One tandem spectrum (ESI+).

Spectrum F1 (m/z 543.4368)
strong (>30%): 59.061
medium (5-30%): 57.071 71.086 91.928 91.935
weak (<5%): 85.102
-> Best ion formula, uncertain: C30H59N2O6+. This ion alone may not settle the call. Estimated probability 0.63. Eluted at 9.5 min.
Peaks:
  m/z 57.071 C4H9+
  m/z 59.061 C2H7N2+
  m/z 71.086 C5H11+
  m/z 85.102 C6H13+

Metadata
Source: Homo sapiens
Mass spectrometer: Q-Exactive
Study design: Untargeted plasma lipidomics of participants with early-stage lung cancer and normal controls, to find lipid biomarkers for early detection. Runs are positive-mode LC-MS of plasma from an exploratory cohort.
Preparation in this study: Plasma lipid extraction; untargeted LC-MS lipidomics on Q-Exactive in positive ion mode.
Method: positive mode LC-MS, Q-Exactive
Clinical group: early-stage lung cancer
Material: plasma
Data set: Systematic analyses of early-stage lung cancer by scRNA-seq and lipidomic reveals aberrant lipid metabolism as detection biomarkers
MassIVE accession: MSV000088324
